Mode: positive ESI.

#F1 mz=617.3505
82.0653|30% "C5H8N+",
84.0810|40% "C5H10N+",
100.0394|28% "C4H6NO2+",
100.0758|60% "C5H10NO+",
102.0914|27% "C5H12NO+",
153.1024|32% "C8H13N2O+",
154.0864|21% "C8H12NO2+",
181.0973|78% "C9H13N2O2+",
199.1079|43% "C9H15N2O3+",
201.1236|100% "C9H17N2O3+",
219.1343|82% "C9H19N2O4+",
301.1395|21% "C13H21N2O6+",
316.1506|23% "C13H22N3O6+",
419.2503|45% "C18H35N4O7+"
-> [M+H]+ of C27H48N6O10; a weak lead is O=C1CCC(=O)N(O)CCCCCNC(=O)CCC(=O)N(O)CCCCCN(O)C(=O)CCC(=O)N(O)CCCCCN1 or something close to it. Confidence 0.52. Elutes at 177 s.

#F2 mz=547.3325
87.0442|10% "C4H7O2+",
89.0598|100% "C4H9O2+",
107.0703|3%,
131.0705|4%,
133.0861|54% "C6H13O3+",
177.1123|11% "C8H17O4+"
-> [M+H]+ of C24H50O13, probably dodecaethylene glycol, OCCOCCOCCOCCOCCOCCOCCOCCOCCOCCOCCOCCO. Likely class: Organooxygen compounds. Confidence 0.84. Elutes at 178 s.
Ranked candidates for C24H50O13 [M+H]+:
  dodecaethylene glycol, OCCOCCOCCOCCOCCOCCOCCOCCOCCOCCOCCOCCO: 0.84
  none of these: 0.16

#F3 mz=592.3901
70.0655|22%,
84.0810|13%,
86.0967|9%,
87.0442|11% "C4H7O2+",
89.0599|100% "C4H9O2+",
102.0552|4%,
107.0703|4%,
120.0810|21%,
129.1024|9%,
131.0707|3%,
133.0861|66% "C6H13O3+",
177.1125|22% "C8H17O4+",
221.1402|3%,
547.3348|3%
-> Tentative composition C26H58NO13+. Likely class: Organooxygen compounds. Confidence 0.90. Elutes at 180 s.

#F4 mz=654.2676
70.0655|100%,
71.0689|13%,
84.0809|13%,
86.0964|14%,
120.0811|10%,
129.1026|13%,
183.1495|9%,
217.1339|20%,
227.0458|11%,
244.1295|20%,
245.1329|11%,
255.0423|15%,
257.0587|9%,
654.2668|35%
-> By mass alone: 129.1026 C6H13N2O+, 120.0811 C8H10N+, 86.0964 C5H12N+, 84.0809 C5H10N+, 70.0655 C4H8N+. Commonly read as 70.0655 (proline immonium), though other structures fit. Elutes at 180 s.

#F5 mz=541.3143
70.0655|100% "C4H8N+",
84.0810|80% "C5H10N+",
129.1023|74% "C6H13N2O+",
157.0762|17% "C10H9N2+",
165.1389|24% "C10H17N2+",
185.0711|26% "C11H9N2O+",
208.1447|20% "C11H18N3O+",
226.1553|36% "C11H20N3O2+",
275.1505|21% "C14H19N4O2+",
282.1238|33% "C16H16N3O2+",
392.2076|17% "C22H26N5O2+",
410.2190|30% "C22H28N5O3+",
523.3033|28% "C28H39N6O4+ (loss of H2O)",
541.3140|38% "C28H41N6O5+ (precursor)"
-> Likely formula C28H40N6O5 ([M+H]+, ion C28H41N6O5+). Confidence 0.76. Elutes at 181 s.
Ranked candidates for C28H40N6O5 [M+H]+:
  CC(C)CC(NC(=O)C(=Cc1c[nH]c2ccccc12)NC(=O)C1CCCN1C(=O)C(N)CCCCN)C(=O)O (in silico): 0.10
  none of these: 0.90

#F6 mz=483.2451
70.0655|65% "C4H8N+",
72.0811|13% "C4H10N+",
84.0810|100% "C5H10N+",
86.0965|27% "C5H12N+",
100.0393|27% "C4H6NO2+",
165.1024|27% "C9H13N2O+",
166.0864|40% "C9H12NO2+",
168.1018|18% "C9H14NO2+",
183.1135|19% "C9H15N2O2+",
184.0971|27% "C9H14NO3+",
201.1242|18% "C9H17N2O3+",
265.1188|21% "C13H17N2O4+",
283.1295|53% "C13H19N2O5+",
483.2459|17% "C22H35N4O8+ (precursor)"
-> Tentative composition C22H35N4O8+. This ion alone may not settle the call. Confidence 0.74. Elutes at 183 s.

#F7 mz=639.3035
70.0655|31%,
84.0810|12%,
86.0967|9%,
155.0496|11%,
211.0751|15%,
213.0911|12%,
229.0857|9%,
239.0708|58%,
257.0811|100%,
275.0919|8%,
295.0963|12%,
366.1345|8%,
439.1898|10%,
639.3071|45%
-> By mass alone: 86.0967 C5H12N+, 84.0810 C5H10N+, 70.0655 C4H8N+. Commonly read as 70.0655 (proline immonium), though other structures fit. Elutes at 183 s.

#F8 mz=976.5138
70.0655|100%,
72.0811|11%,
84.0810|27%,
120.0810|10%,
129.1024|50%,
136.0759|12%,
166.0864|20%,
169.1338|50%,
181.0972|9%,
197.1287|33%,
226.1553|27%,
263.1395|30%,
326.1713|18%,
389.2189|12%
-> By mass alone: 169.1338 C9H17N2O+, 166.0864 C9H12NO2+, 136.0759 C8H10NO+, 129.1024 C6H13N2O+, 120.0810 C8H10N+, 84.0810 C5H10N+, 72.0811 C4H10N+, 70.0655 C4H8N+. Commonly read as 84.0810 (lysine or pipecolate immonium), 70.0655 (proline immonium), though other structures fit. Elutes at 186 s.

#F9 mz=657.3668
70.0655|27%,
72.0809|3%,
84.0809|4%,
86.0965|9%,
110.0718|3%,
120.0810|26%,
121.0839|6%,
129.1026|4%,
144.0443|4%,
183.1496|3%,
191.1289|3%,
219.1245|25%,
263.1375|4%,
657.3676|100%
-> By mass alone: 129.1026 C6H13N2O+, 120.0810 C8H10N+, 110.0718 C5H8N3+, 86.0965 C5H12N+, 84.0809 C5H10N+, 72.0809 C4H10N+, 70.0655 C4H8N+. Commonly read as 120.0810 (phenylalanine immonium), 86.0965 (leucine or isoleucine immonium), 70.0655 (proline immonium), though other structures fit. Elutes at 188 s.

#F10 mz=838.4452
70.0655|100% "C4H8N+",
86.0968|7% "C5H12N+",
127.0863|9% "C6H11N2O+",
155.0817|71% "C7H11N2O2+",
183.1494|64% "C10H19N2O+",
217.1343|20% "C13H17N2O+",
230.1140|39% "C9H16N3O4+",
240.1711|12% "C12H22N3O2+",
245.1288|8% "C14H17N2O2+",
252.1338|28% "C12H18N3O3+",
268.1644|6%,
337.2235|41%,
365.2191|20%,
594.3217|11%
-> [M+H]+ of C41H59N9O10; a weak lead is CCC(C)C(NC(=O)C1CCCN1C(=O)CNC(=O)C1CCCN1C(=O)C(Cc1ccccc1)NC(=O)C1CCCN1)C(=O)N1CCCC1C(=O)NC(CC(N)=O)C(=O)O or something close to it. Likely class: Peptidomimetics. Confidence 0.51. Elutes at 190 s.
Ranked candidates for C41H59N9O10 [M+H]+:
  CCC(C)C(NC(=O)C1CCCN1C(=O)CNC(=O)C1CCCN1C(=O)C(Cc1ccccc1)NC(=O)C1CCCN1)C(=O)N1CCCC1C(=O)NC(CC(N)=O)C(=O)O: 0.42
  CC(C)CC(NC(=O)C1CCCN1C(=O)CNC(=O)C1CCCN1C(=O)C(Cc1ccccc1)NC(=O)C1CCCN1)C(=O)N1CCCC1C(=O)NC(CC(N)=O)C(=O)O (in silico): 0.03
  none of these: 0.55

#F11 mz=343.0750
70.0655|18% "C4H8N+",
84.0811|8%,
254.0815|7% "C15H12NO3+ (loss of C2H3NOS)",
255.0474|10% "C15H11O2S+ (loss of C2H4N2O2)",
280.0430|68% "C16H10NO2S+ (loss of CH5NO2)",
281.0231|10%,
281.0542|13%,
283.0418|7% "C16H11O3S+ (loss of CH4N2O)",
284.0378|100% "C15H10NO3S+ (loss of C2H5NO)",
285.0452|19% "C15H11NO3S+•",
298.0541|23% "C16H12NO3S+ (loss of CH3NO)",
325.0648|34% "C17H13N2O3S+ (loss of H2O)",
326.0477|10% "C17H12NO4S+ (loss of NH3)",
343.0756|38% "C17H15N2O4S+ (precursor)"
-> Likely formula C17H14N2O4S ([M+H]+, ion C17H15N2O4S+). Confidence 0.76. Elutes at 190 s.

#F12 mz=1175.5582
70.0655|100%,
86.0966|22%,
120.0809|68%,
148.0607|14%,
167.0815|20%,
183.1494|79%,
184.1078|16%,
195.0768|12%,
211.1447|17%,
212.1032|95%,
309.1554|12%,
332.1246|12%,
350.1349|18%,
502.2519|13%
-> By mass alone: 167.0815 C8H11N2O2+, 148.0607 C5H10NO4+, 120.0809 C8H10N+, 86.0966 C5H12N+, 70.0655 C4H8N+. Commonly read as 120.0809 (phenylalanine immonium), 86.0966 (leucine or isoleucine immonium), 70.0655 (proline immonium), though other structures fit. Elutes at 194 s.

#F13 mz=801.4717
70.0655|8% "C4H8N+",
84.0810|80% "C5H10N+",
100.0394|29% "C4H6NO2+",
102.0915|32% "C5H12NO+",
137.1073|6% "C8H13N2+",
138.0912|8% "C8H12NO+",
154.0863|17% "C8H12NO2+",
165.1022|19% "C9H13N2O+",
166.0867|16% "C9H12NO2+",
183.1129|21% "C9H15N2O2+",
201.1235|100% "C9H17N2O3+",
283.1287|14% "C13H19N2O5+",
401.2401|29%,
601.3586|5%
-> Likely formula C36H64N8O12 ([M+H]+, ion C36H65N8O12+). Confidence 0.75. Elutes at 195 s.
Ranked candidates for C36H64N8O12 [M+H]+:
  O=C1CCC(=O)N(O)CCCCCNC(=O)CCC(=O)N(O)CCCCCNC(=O)CCC(=O)N(O)CCCCCNC(=O)CCC(=O)N(O)CCCCCN1 (in silico): 0.16
  none of these: 0.84

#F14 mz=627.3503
70.0655|100% "C4H8N+",
86.0966|14% "C5H12N+",
116.0707|13% "C5H10NO2+",
120.0809|24% "C8H10N+",
127.0867|23% "C6H11N2O+",
155.0816|75% "C7H11N2O2+",
183.1494|51% "C10H19N2O+",
211.1442|14% "C11H19N2O2+",
217.1338|21% "C13H17N2O+",
229.1548|16% "C11H21N2O3+",
240.1708|14% "C12H22N3O2+",
268.1658|12% "C13H22N3O3+",
337.2237|25% "C17H29N4O3+",
365.2188|12% "C18H29N4O4+"
-> [M+H]+ of C32H46N6O7; probably Isoleucine, L-prolyl-phenylalanyl-prolylglycyl-prolyl-, CCC(C)C(NC(=O)C1CCCN1C(=O)CNC(=O)C1CCCN1C(=O)C(Cc1ccccc1)NC(=O)C1CCCN1)C(=O)O or a near isomer. Likely class: Polypeptides. Confidence 0.72. Elutes at 195 s.
Ranked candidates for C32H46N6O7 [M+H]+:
  Isoleucine, L-prolyl-phenylalanyl-prolylglycyl-prolyl-, CCC(C)C(NC(=O)C1CCCN1C(=O)CNC(=O)C1CCCN1C(=O)C(Cc1ccccc1)NC(=O)C1CCCN1)C(=O)O: 0.72
  none of these: 0.28

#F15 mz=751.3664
70.0655|100% "C4H8N+",
72.0811|34% "C4H10N+",
86.0966|16% "C5H12N+",
120.0659|10% "C4H10NO3+",
120.0808|10% "C8H10N+",
136.0758|27% "C8H10NO+",
166.0864|18% "C9H12NO2+",
169.1337|33% "C9H17N2O+",
197.1286|20% "C10H17N2O2+",
233.1288|22% "C13H17N2O2+",
261.1237|20% "C14H17N2O3+",
263.1392|32% "C14H19N2O3+",
326.1717|13% "C15H24N3O5+",
489.2346|15% "C24H33N4O7+"
-> [M+H]+ of C38H50N6O10; a weak lead is CC(C)C(NC(=O)C1CCCN1C(=O)C(N)Cc1ccc(O)cc1)C(=O)NC(CCC(=O)O)C(=O)N1CCCC1C(=O)NC(Cc1ccccc1)C(=O)O or something close to it. Likely class: Carboxylic acids and derivatives. Confidence 0.62. Elutes at 197 s.
Ranked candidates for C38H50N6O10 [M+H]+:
  CC(C)C(NC(=O)C1CCCN1C(=O)C(N)Cc1ccc(O)cc1)C(=O)NC(CCC(=O)O)C(=O)N1CCCC1C(=O)NC(Cc1ccccc1)C(=O)O: 0.62
  none of these: 0.38

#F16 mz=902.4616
70.0655|64% "C4H8N+",
86.0967|7% "C5H12N+",
120.0809|40% "C8H10N+",
125.0713|5% "C6H9N2O+",
167.0817|15% "C8H11N2O2+",
184.1086|9% "C8H14N3O2+",
195.0760|8% "C9H11N2O3+",
201.1234|6% "C9H17N2O3+",
212.1032|45% "C9H14N3O3+",
229.1550|100% "C11H21N2O3+",
332.1247|8%,
350.1353|13%,
435.2242|4%,
440.2509|29%
-> [M+H]+ of C42H63N9O13; a weak lead is CCC(C)C(NC(=O)C1CCCN1C(=O)C(CC(N)=O)NC(=O)C1CCCN1C(=O)C(NC(=O)C(CC(=O)O)NC(=O)C(CO)NC(=O)C(N)Cc1ccccc1)C(C)CC)C(=O)O or something close to it. Likely class: Peptidomimetics. Confidence 0.51. Elutes at 200 s.
Ranked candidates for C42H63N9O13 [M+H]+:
  CCC(C)C(NC(=O)C1CCCN1C(=O)C(CC(N)=O)NC(=O)C1CCCN1C(=O)C(NC(=O)C(CC(=O)O)NC(=O)C(CO)NC(=O)C(N)Cc1ccccc1)C(C)CC)C(=O)O: 0.28
  CCC(C)C(NC(=O)C(CC(=O)O)NC(=O)C(CO)NC(=O)C(N)Cc1ccccc1)C(=O)N1CCCC1C(=O)NC(CC(N)=O)C(=O)N1CCCC1C(=O)NC(CC(C)C)C(=O)O (in silico): 0.03
  none of these: 0.69

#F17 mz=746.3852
70.0656|15% "C4H8N+",
138.0529|6%,
251.1374|7% "C11H20N2NaO3+",
292.1261|10%,
348.1914|6%,
359.2048|16%,
393.1913|18%,
405.2127|11%,
439.1946|7%,
502.2664|15% "C25H36N5O6+",
536.2494|17%,
603.3272|31% "C31H44N6NaO5+",
649.3333|11%,
746.3855|100% "C37H53N7NaO8+ (precursor)"
-> Likely formula C37H53N7O8 ([M+Na]+, ion C37H53N7NaO8+). Likely class: Polypeptides. This ion alone may not settle the call. Confidence 0.88. Elutes at 204 s.

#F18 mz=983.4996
70.0655|100% "C4H8N+",
120.0809|24% "C8H10N+",
127.0866|9% "C6H11N2O+",
136.0758|25% "C8H10NO+",
155.0817|56% "C7H11N2O2+",
183.1494|54% "C10H19N2O+",
212.1031|19% "C9H14N3O3+",
217.1339|11% "C13H17N2O+",
233.1289|19% "C13H17N2O2+",
240.1712|11% "C12H22N3O2+",
252.1346|12% "C12H18N3O3+",
261.1237|10% "C14H17N2O3+",
337.2237|24% "C17H29N4O3+",
365.2182|9%
-> Tentative composition C50H67N10O11+. This ion alone may not settle the call. Confidence 0.86. Elutes at 209 s.

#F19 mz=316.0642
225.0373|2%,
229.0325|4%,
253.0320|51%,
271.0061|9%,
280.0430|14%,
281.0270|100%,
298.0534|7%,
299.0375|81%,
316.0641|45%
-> Neutral losses: NH3 to 299.0375, H2O + NH3 to 281.0270, 2 H2O to 280.0430. Tentative formulas, best first: C16H14NO4S+ (score 0.86, explains 94%); C10H13F3NO7+ (score 0.12, explains 94%). If C16H14NO4S+: peaks explained: 299.0375 C16H11O4S+, 298.0534 C16H12NO3S+, 281.0270 C16H9O3S+, 280.0430 C16H10NO2S+, 253.0320 C15H9O2S+, 229.0325 C13H9O2S+. Elutes at 210 s.

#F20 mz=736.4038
70.0655|34% "C4H8N+",
84.0810|18% "C5H10N+",
116.0709|6% "C5H10NO2+",
132.0809|67% "C9H10N+",
167.0816|15% "C8H11N2O2+",
183.1493|18% "C10H19N2O+",
201.1388|100% "C13H17N2+",
211.1444|10% "C11H19N2O2+",
229.1339|47% "C14H17N2O+",
257.1287|62% "C15H17N2O2+",
264.1346|6% "C13H18N3O3+",
349.2239|13% "C18H29N4O3+",
377.2193|6% "C19H29N4O4+",
411.2033|11% "C22H27N4O4+"
-> Tentative composition C38H54N7O8+. Confidence 0.58. Elutes at 215 s.

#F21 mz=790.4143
70.0655|100% "C4H8N+",
86.0967|5% "C5H12N+",
120.0809|24% "C8H10N+",
127.0867|13% "C6H11N2O+",
136.0756|21% "C8H10NO+",
147.0765|6% "C5H11N2O3+",
155.0816|25% "C7H11N2O2+",
217.1335|10% "C13H17N2O+",
229.1551|57% "C11H21N2O3+",
233.1292|14% "C13H17N2O2+",
244.1302|12%,
261.1240|11% "C14H17N2O3+",
286.1770|11%,
383.2283|19%
-> [M+H]+ of C41H55N7O9; a weak lead is CCC(C)C(NC(=O)C1CCCN1C(=O)CNC(=O)C1CCCN1C(=O)C(Cc1ccccc1)NC(=O)C1CCCN1C(=O)C(N)Cc1ccc(O)cc1)C(=O)O or something close to it. Confidence 0.69. Elutes at 219 s.
Ranked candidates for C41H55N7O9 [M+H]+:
  CCC(C)C(NC(=O)C1CCCN1C(=O)CNC(=O)C1CCCN1C(=O)C(Cc1ccccc1)NC(=O)C1CCCN1C(=O)C(N)Cc1ccc(O)cc1)C(=O)O: 0.69
  CC(C)CC(NC(=O)C1CCCN1C(=O)CNC(=O)C1CCCN1C(=O)C(Cc1ccccc1)NC(=O)C1CCCN1C(=O)C(N)Cc1ccc(O)cc1)C(=O)O (in silico): 0.03
  none of these: 0.28

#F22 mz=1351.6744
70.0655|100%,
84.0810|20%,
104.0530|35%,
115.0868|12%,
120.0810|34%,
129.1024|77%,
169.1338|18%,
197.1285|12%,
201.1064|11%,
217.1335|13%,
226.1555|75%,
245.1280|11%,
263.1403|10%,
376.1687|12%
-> By mass alone: 169.1338 C9H17N2O+, 129.1024 C6H13N2O+, 120.0810 C8H10N+, 115.0868 C5H11N2O+, 84.0810 C5H10N+, 70.0655 C4H8N+. Commonly read as 120.0810 (phenylalanine immonium), 84.0810 (lysine or pipecolate immonium), 70.0655 (proline immonium), though other structures fit. Elutes at 220 s.

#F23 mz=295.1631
79.0545|11% "C6H7+",
83.0494|8% "C5H7O+",
84.0810|21% "C5H10N+",
93.0700|16% "C7H9+",
107.0856|5% "C8H11+",
121.1016|8% "C9H13+",
149.0963|10% "C10H13O+",
151.0477|12% "C5H8N2NaO2+",
152.0322|12% "C5H7NNaO3+",
169.0588|18% "C5H10N2NaO3+",
219.0292|16%,
232.1700|13%,
278.1373|10% "C13H21NNaO4+ (loss of NH3)",
295.1632|100% "C13H24N2NaO4+ (precursor)"
-> Likely formula C13H24N2O4 ([M+Na]+, ion C13H24N2NaO4+). Likely class: Carboxylic acids and derivatives. A better scan would help confirm this. Confidence 0.92. Elutes at 222 s.
Ranked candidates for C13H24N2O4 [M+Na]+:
  N-octanoylglutamine, CCCCCCCC(=O)NC(CCC(N)=O)C(=O)O: 0.30
  none of these: 0.70

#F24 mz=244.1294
70.0655|100% "C4H8N+",
84.0811|4%,
101.0711|2%,
130.0500|16% "C5H8NO3+",
130.0865|2%,
147.0766|41% "C5H11N2O3+ (loss of C5H7NO)",
147.1127|3%,
226.1216|3%,
227.1032|8% "C10H15N2O4+ (loss of NH3)",
244.1294|30% "C10H18N3O4+ (precursor)"
-> [M+H]+ of C10H17N3O4; probably Pro-Gln, NC(=O)CCC(NC(=O)C1CCCN1)C(=O)O or a near isomer. Likely class: Carboxylic acids and derivatives. Confidence 0.83. Elutes at 222 s.
Ranked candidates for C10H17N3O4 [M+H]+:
  Pro-Gln, NC(=O)CCC(NC(=O)C1CCCN1)C(=O)O: 0.83
  none of these: 0.17

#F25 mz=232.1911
57.0704|12% "C4H9+",
70.0654|12% "C4H8N+",
88.0758|85% "C4H10NO+",
106.0863|100% "C4H12NO2+",
127.1117|3%,
171.1380|46% "C10H19O2+ (loss of C2H7NO)",
214.1802|4% "C12H24NO2+ (loss of H2O)",
232.1911|15% "C12H26NO3+ (precursor)"
-> [M+H]+ of C12H25NO3, probably N,N-bis(2-hydroxyethyl)octanamide, CCCCCCCC(=O)N(CCO)CCO. Likely class: Fatty Acyls. Confidence 0.78. Elutes at 233 s.
Ranked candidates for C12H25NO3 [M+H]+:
  N,N-bis(2-hydroxyethyl)octanamide, CCCCCCCC(=O)N(CCO)CCO: 0.78
  none of these: 0.22

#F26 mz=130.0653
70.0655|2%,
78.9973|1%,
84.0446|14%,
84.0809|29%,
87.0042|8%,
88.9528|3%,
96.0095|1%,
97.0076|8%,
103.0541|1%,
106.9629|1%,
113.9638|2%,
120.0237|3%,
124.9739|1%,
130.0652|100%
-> Tentative composition C9H8N+. Elutes at 235 s.

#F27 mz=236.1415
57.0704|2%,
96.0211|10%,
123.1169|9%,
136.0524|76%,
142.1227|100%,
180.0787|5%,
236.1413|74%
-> By mass alone: 142.1227 C8H16NO+. Elutes at 236 s.

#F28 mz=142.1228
58.0657|14% "C3H8N+ (loss of C5H8O)",
59.9306|1%,
72.0449|2% "C3H6NO+ (loss of C5H10)",
72.9375|2%,
85.0650|6% "C5H9O+ (loss of C3H7N)",
86.0602|11% "C4H8NO+ (loss of C4H8)",
90.9478|2%,
107.0857|4% "C8H11+ (loss of H2O + NH3)",
113.9639|5%,
118.9680|3%,
124.1122|16% "C8H14N+ (loss of H2O)",
125.0961|1% "C8H13O+ (loss of NH3)",
131.9746|4%,
142.1228|100% "C8H16NO+ (precursor)"
-> Composition C8H16NO+; not identified further. A better scan would help confirm this. Confidence 0.98. Elutes at 237 s.

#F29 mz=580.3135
70.0655|10% "C4H8N+",
72.0811|16% "C4H10N+",
116.0707|35% "C5H10NO2+",
120.0809|100% "C8H10N+",
187.1079|22% "C8H15N2O3+",
219.1495|5% "C13H19N2O+",
247.1444|6% "C14H19N2O2+",
267.1495|54% "C17H19N2O+",
293.1649|3%,
295.1444|45% "C18H19N2O2+",
318.1817|7% "C17H24N3O3+",
394.2131|17% "C23H28N3O3+",
437.2553|3%,
465.2507|5% "C26H33N4O4+"
-> [M+H]+ of C31H41N5O6; probably CC(NC(=O)C(NC(=O)C(Cc1ccccc1)NC(=O)C(N)Cc1ccccc1)C(C)C)C(=O)N1CCCC1C(=O)O or a near isomer. Likely class: Polypeptides. Confidence 0.75. Elutes at 238 s.
Ranked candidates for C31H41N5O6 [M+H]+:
  CC(NC(=O)C(NC(=O)C(Cc1ccccc1)NC(=O)C(N)Cc1ccccc1)C(C)C)C(=O)N1CCCC1C(=O)O: 0.75
  none of these: 0.25

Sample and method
Source given for the study: Bacteria
Mass spectrometer: Q Exactive
Preparation in this study: Methanol extraction of cultures; C18 reversed-phase UHPLC, Thermo Q Exactive, positive polarity data-dependent LC-MS/MS.
Sample metadata: strain: JB182
Data set: Cheese culture extracts 20190516
